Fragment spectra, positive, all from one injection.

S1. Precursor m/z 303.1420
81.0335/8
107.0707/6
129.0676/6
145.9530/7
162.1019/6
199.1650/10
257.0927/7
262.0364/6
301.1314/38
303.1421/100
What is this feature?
Fragments with one fitting formula: 162.1019 C9H12N3+, 107.0707 C4H11O3+. RT = 7.8 min

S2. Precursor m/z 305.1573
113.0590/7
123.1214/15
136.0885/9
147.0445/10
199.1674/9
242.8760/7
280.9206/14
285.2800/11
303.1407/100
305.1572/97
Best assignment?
Ranked ion formulas (unconfirmed): C18H25O2S+, score 0.22. RT = 6.9 min

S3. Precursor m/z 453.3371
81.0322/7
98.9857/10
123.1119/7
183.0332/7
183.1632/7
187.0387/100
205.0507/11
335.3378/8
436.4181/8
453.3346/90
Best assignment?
Tentative composition C30H45O3+. Confidence 0.86. RT = 6.8 min.
Peak assignments: 187.0387 C11H7O3+ | 453.3346 C30H45O3+ precursor

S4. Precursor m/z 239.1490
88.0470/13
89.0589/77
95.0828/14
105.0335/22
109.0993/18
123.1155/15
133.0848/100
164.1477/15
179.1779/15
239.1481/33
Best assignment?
Tentatively pentaethylene glycol, OCCOCCOCCOCCOCCO (C10H22O6, [M+H]+). The call may need more than this one scan. Confidence 0.54. RT = 7.9 min.
Peak assignments: 89.0589 C4H9O2+ | 105.0335 C7H5O+ | 133.0848 C6H13O3+ | 239.1481 C10H23O6+ precursor
Ranked candidates for C10H22O6 [M+H]+: pentaethylene glycol, OCCOCCOCCOCCOCCO: 0.54 | none of these: 0.46

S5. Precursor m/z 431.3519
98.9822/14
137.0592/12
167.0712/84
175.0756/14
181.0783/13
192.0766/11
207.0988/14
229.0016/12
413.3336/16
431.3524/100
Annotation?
Tentative composition C28H47O3+. RT = 6.8 min

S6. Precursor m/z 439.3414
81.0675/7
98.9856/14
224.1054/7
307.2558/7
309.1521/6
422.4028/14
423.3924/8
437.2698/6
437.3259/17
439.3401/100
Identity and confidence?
Tentative composition C24H48NaO5+. Another ion of the same compound would help confirm this. RT = 7.0 min

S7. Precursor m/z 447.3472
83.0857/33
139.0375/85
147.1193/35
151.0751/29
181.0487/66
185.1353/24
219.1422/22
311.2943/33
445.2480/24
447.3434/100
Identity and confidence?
Ion formula C28H47O4+; adduct and structure open. Some main peaks are unassigned, so the spectrum may be mixed. RT = 7.2 min

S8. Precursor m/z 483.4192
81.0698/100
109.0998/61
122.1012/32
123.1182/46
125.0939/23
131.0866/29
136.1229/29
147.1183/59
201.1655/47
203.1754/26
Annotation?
Fragments with one fitting formula: 81.0698 C6H9+. RT = 7.4 min

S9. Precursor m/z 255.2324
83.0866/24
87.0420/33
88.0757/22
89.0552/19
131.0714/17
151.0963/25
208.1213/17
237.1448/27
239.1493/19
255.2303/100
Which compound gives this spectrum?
Tentative composition C16H31O2+. A better scan would help confirm this. Some main peaks are unassigned, so the spectrum may be mixed. RT = 6.9 min

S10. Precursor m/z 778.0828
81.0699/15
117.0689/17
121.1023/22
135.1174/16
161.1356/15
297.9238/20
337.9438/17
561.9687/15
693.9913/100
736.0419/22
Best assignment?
Fragments with one fitting formula: 135.1174 C10H15+, 81.0699 C6H9+. RT = 7.2 min

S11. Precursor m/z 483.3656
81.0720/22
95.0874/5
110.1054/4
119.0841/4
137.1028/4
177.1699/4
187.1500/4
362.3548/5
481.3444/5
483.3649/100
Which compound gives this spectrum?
Tentative composition C26H52NaO6+. RT = 6.8 min

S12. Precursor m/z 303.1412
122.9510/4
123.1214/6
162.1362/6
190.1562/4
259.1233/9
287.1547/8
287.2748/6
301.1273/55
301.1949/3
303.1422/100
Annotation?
Ranked ion formulas (unconfirmed): C18H23O2S+, score 0.09. RT = 7.0 min

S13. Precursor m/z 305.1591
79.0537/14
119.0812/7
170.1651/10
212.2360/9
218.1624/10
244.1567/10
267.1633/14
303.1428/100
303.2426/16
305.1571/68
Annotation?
Fragments with one fitting formula: 119.0812 C4H11N2O2+, 79.0537 C6H7+. RT = 8.0 min

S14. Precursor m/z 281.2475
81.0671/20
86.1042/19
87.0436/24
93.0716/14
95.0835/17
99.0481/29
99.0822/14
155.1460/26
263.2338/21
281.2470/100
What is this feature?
Tentative composition C18H33O2+. Some main peaks are unassigned, so the spectrum may be mixed. RT = 8.0 min

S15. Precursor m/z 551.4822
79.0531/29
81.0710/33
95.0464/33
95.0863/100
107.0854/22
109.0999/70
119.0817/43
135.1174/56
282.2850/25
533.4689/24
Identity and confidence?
Mass differences fit H2O to 533.4689. Fragments with one fitting formula: 135.1174 C10H15+, 107.0854 C8H11+, 95.0863 C7H11+. RT = 8.0 min

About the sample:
MS platform: maXis
Run details: run type: blank; method: RP C18 LC-MS/MS positive, maXis qTOF
Title: AMG 500 antibiotics 09222016
MassIVE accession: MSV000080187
